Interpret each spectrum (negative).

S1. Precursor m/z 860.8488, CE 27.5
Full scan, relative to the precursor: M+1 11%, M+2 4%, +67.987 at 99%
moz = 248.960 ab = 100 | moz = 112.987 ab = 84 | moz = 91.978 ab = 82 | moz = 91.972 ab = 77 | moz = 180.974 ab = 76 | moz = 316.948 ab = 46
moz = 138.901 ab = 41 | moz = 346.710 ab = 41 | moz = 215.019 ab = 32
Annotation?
Likely salt cluster ion: C13H13O26Na12-. Estimated probability 0.59. Observed at 1815 s.

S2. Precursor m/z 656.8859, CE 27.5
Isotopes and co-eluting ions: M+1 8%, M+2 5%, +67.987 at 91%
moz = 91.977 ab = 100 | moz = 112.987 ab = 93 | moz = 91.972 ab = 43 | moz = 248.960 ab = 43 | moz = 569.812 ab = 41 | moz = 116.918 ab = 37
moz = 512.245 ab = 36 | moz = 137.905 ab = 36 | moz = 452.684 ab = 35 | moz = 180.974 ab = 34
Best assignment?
Likely inorganic or metal-containing ion. Estimated probability 0.80. Observed at 1866 s.

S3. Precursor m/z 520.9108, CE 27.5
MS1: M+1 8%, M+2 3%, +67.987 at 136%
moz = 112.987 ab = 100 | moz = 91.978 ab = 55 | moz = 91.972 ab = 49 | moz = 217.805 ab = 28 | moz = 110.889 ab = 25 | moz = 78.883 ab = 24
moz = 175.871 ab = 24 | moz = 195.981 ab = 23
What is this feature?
Likely inorganic or metal-containing ion. This scan alone may not settle the call. Estimated probability 0.78. Observed at 1845 s.

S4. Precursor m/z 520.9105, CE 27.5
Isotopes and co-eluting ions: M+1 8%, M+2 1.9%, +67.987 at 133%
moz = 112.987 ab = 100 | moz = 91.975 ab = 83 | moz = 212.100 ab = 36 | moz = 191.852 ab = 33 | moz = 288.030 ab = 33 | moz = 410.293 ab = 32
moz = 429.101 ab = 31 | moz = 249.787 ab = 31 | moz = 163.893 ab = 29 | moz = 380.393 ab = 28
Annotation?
Likely inorganic or metal-containing ion. This scan alone may not settle the call. Estimated probability 0.78. Observed at 1803 s.

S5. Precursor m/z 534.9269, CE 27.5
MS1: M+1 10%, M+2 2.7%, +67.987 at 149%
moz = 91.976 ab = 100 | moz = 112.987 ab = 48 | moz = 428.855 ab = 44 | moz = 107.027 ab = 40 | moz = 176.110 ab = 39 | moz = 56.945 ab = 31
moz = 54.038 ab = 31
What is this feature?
Likely inorganic or metal-containing ion. Estimated probability 0.65. Observed at 1809 s.

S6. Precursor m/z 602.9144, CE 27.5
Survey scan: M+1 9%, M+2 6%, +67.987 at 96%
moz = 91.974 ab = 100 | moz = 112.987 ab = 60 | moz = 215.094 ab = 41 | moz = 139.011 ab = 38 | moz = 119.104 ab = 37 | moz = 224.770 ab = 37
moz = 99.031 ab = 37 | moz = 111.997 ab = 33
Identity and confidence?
Likely inorganic or metal-containing ion. This scan alone may not settle the call. Estimated probability 0.78. Observed at 1807 s.

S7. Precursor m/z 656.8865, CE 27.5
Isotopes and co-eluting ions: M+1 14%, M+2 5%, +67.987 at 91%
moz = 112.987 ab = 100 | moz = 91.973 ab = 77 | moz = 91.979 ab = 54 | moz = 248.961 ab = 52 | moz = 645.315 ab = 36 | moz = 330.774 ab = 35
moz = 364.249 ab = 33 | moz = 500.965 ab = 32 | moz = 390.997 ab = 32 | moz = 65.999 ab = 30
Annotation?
Likely inorganic or metal-containing ion. Estimated probability 0.80. Observed at 1823 s.

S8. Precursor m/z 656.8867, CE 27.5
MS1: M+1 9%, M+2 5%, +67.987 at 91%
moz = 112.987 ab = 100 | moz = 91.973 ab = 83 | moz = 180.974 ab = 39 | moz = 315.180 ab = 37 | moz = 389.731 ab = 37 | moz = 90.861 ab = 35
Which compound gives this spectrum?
Likely inorganic or metal-containing ion. Estimated probability 0.80. Observed at 1844 s.

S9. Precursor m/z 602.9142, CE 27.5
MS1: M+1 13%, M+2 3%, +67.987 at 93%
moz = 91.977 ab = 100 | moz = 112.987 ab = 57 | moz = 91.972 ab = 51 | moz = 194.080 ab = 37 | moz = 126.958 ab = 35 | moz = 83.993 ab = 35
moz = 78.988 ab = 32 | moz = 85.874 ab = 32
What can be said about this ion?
Likely inorganic or metal-containing ion. Estimated probability 0.65. Observed at 1851 s.

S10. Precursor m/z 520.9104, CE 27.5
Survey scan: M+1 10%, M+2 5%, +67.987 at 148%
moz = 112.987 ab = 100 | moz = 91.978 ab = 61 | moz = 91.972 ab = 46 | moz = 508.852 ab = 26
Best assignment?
Likely inorganic or metal-containing ion. This scan alone may not settle the call. Estimated probability 0.78. Observed at 1867 s.

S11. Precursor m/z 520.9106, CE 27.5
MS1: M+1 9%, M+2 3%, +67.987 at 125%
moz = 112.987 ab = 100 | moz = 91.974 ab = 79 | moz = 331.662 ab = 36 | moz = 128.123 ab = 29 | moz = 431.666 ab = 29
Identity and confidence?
Likely inorganic or metal-containing ion. Estimated probability 0.65. Observed at 1824 s.

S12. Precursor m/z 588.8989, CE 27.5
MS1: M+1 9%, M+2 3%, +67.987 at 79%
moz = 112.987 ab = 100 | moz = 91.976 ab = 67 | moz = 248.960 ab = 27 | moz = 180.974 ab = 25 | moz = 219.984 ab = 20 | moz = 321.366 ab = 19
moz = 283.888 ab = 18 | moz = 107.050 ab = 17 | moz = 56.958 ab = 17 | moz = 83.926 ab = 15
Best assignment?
Likely inorganic or metal-containing ion. Estimated probability 0.80. Observed at 1837 s.

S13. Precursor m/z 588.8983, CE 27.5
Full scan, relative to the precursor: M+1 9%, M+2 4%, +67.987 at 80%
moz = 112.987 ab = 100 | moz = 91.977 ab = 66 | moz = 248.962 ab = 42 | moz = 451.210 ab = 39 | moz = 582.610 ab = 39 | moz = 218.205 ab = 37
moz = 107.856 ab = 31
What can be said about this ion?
Likely inorganic or metal-containing ion. This scan alone may not settle the call. Estimated probability 0.78. Observed at 1816 s.

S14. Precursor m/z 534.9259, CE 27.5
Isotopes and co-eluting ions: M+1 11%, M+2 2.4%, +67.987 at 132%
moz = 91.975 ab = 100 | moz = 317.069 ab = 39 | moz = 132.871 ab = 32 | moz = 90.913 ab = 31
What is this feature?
Likely inorganic or metal-containing ion. Estimated probability 0.65. Observed at 1864 s.

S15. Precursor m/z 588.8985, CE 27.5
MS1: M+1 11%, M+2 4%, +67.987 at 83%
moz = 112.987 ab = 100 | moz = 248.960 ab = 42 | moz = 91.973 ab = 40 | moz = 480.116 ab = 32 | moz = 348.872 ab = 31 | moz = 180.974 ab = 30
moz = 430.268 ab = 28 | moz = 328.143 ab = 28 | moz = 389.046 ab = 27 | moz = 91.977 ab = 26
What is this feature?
Likely inorganic or metal-containing ion. Estimated probability 0.80. Observed at 1859 s.

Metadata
Sample origin: Mus musculus
Acquired on: Thermo Q Exactive Orbitrap
Sample: medium: linoleic acid-enriched diet; material: blood plasma; treatment: dimethyl fumarate; chromatography: Reversed phase; Thermo Acclaim C30 (150 x 2.1mm,3um); diet: LA; sample source: Plasma
Study: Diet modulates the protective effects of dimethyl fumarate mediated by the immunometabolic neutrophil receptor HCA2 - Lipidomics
